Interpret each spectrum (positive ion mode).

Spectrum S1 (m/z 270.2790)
55.0548: 62 C4H7+ / 57.0704: 315 C4H9+ / 69.0704: 185 C5H9+ / 71.0859: 175 C5H11+ / 81.0702: 213 C6H9+ /
83.0858: 151 C6H11+ / 85.0649: 76 C5H9O+ / 87.0442: 139 / 93.0702: 65 C7H9+ / 95.0853: 317 C7H11+ /
97.1013: 69 C7H13+ / 101.0599: 133 / 107.0856: 64 C8H11+ / 109.1015: 235 C8H13+ / 121.1014: 72 /
123.1169: 162 C9H15+ / 133.1016: 141 / 135.0029: 240 / 145.1016: 65 / 147.1167: 141 /
251.2006: 72 / 270.2793: 1000 precursor
Assignment: Ion formula probably C17H36NO+. (p = 0.81). Retention 5.2 min.

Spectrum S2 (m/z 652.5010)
57.0704: 25 / 59.0496: 52 C3H7O+ / 69.0703: 30 / 71.0858: 26 / 81.0701: 40 C6H9+ /
83.0857: 30 / 87.0441: 24 / 89.0598: 151 / 95.0856: 31 / 97.1012: 23 /
133.0860: 92 / 177.1120: 29 / 309.2784: 1000 C20H37O2+ / 310.2817: 182
Assignment: Tentatively CCCCCCCCC=CCCCCCCCC(=O)OCCOCCOCCOCCOCCOCCOCCOCCO or a related isomer (C34H66O10, [M+NH4]+). Likely class: Fatty Acyls. (p = 0.59). Retention 5.2 min.
Structure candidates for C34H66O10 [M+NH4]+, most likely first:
- CCCCCCCCC=CCCCCCCCC(=O)OCCOCCOCCOCCOCCOCCOCCOCCO 0.59
- not listed 0.41

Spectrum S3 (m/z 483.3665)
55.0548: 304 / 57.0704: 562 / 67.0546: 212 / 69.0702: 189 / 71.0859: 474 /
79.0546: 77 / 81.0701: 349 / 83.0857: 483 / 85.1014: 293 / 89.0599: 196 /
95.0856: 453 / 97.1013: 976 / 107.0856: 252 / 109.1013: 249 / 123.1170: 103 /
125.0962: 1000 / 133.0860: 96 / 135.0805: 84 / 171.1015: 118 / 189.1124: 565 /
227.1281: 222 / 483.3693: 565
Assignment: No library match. Ranked ion formulas (unconfirmed): C28H51O6+ (100% of fragment height). If right, neutral C28H50O6, [M+H]+. If C28H51O6+: assigned ions: 227.1281 C12H19O4+, 189.1124 C9H17O4+, 171.1015 C9H15O3+, 123.1170 C9H15+, 109.1013 C8H13+, 107.0856 C8H11+, 97.1013 C7H13+, 95.0856 C7H11+, 85.1014 C6H13+, 83.0857 C6H11+, 81.0701 C6H9+, 79.0546 C6H7+, 71.0859 C5H11+, 69.0702 C5H9+, 67.0546 C5H7+, 57.0704 C4H9+, 55.0548 C4H7+. Retention 5.2 min.

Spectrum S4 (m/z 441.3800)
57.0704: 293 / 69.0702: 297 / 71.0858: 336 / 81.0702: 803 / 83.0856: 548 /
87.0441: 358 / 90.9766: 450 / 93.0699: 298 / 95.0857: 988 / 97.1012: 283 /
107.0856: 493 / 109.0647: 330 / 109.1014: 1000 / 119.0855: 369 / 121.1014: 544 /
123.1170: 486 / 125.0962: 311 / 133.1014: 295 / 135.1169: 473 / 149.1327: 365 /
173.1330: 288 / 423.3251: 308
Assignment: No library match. Ranked ion formulas (unconfirmed): C24H49N4O3+ (91% of fragment height). By mass alone: 173.1330 C13H17+, 149.1327 C11H17+, 135.1169 C10H15+, 133.1014 C10H13+, 123.1170 C9H15+, 119.0855 C9H11+, 109.1014 C8H13+, 107.0856 C8H11+, 97.1012 C7H13+, 95.0857 C7H11+, 93.0699 C7H9+, 87.0441 C4H7O2+, 83.0856 C6H11+, 81.0702 C6H9+, 71.0858 C5H11+, 69.0702 C5H9+, 57.0704 C4H9+. Retention 5.3 min.

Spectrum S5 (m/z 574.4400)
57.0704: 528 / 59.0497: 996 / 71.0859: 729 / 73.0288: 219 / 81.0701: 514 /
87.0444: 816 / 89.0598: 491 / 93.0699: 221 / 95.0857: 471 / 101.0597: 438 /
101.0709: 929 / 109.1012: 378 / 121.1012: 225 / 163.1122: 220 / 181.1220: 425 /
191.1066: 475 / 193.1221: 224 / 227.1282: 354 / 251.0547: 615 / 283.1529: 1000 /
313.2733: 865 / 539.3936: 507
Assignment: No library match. No formula scored well. By mass alone: 109.1012 C8H13+, 101.0709 C4H9N2O+, 95.0857 C7H11+, 93.0699 C7H9+, 89.0598 C4H9O2+, 87.0444 C4H7O2+, 81.0701 C6H9+, 73.0288 C3H5O2+, 71.0859 C5H11+, 59.0497 C3H7O+, 57.0704 C4H9+. Often a marker: 89.0598 (polyethylene glycol unit); isomers are possible. Retention 5.3 min.

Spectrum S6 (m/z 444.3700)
57.0704: 70 C4H9+ / 67.0545: 47 C5H7+ / 69.0702: 64 C5H9+ / 71.0859: 59 C5H11+ / 81.0701: 110 C6H9+ /
83.0857: 65 C6H11+ / 93.0701: 101 C7H9+ / 95.0492: 1000 C6H7O+ / 95.0855: 166 C7H11+ / 96.0525: 51 /
97.1013: 65 C7H13+ / 107.0857: 72 C8H11+ / 109.0647: 58 C7H9O+ / 109.1012: 120 C8H13+ / 111.0807: 387 C7H11O+ /
113.0599: 61 C6H9O2+ / 121.1011: 97 / 133.1011: 48 C10H13+ / 135.0806: 285 / 135.1168: 57 C10H15+ /
147.1169: 49 C11H15+ / 153.0912: 359 C9H13O2+
Assignment: Ion formula probably C25H50NO5+. (p = 0.69). Retention 5.3 min.

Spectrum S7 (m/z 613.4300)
57.0704: 316 C4H9+ / 59.0496: 156 C3H7O+ / 71.0859: 307 C5H11+ / 73.0287: 175 C3H5O2+ / 83.0857: 113 C6H11+ /
85.1012: 197 C6H13+ / 87.0440: 115 C4H7O2+ / 89.0598: 606 / 95.0856: 174 C7H11+ / 109.1011: 112 C8H13+ /
117.0912: 109 C6H13O2+ / 133.0861: 331 / 167.1072: 131 C10H15O2+ / 183.1017: 175 C10H15O3+ / 195.1014: 187 C11H15O3+ /
233.0764: 481 / 289.1024: 418 / 295.1894: 103 / 317.1717: 125 / 545.3431: 1000 /
546.3478: 307 / 613.4257: 274 precursor
Assignment: Ion formula probably C32H62NaO9+. This ion alone may not settle the call. (p = 0.73). Retention 5.3 min.

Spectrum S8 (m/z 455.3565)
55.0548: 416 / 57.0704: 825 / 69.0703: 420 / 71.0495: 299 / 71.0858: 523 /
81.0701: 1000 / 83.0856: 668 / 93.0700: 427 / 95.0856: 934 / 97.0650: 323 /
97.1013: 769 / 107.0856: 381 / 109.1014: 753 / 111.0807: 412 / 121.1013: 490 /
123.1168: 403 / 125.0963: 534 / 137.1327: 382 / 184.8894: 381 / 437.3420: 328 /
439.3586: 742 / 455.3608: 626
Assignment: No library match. Ranked ion formulas (unconfirmed): C27H51O3S+ (96% of fragment height). By mass alone: 137.1327 C10H17+, 123.1168 C9H15+, 109.1014 C8H13+, 107.0856 C8H11+, 97.1013 C7H13+, 95.0856 C7H11+, 93.0700 C7H9+, 83.0856 C6H11+, 81.0701 C6H9+, 71.0858 C5H11+, 69.0703 C5H9+, 57.0704 C4H9+, 55.0548 C4H7+. Retention 5.3 min.

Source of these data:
Organism: Homo sapiens
MS platform: Q Exactive
Extract: ethanol-water (9:1)
Time: day 2
Material: oral cavity swab
Method: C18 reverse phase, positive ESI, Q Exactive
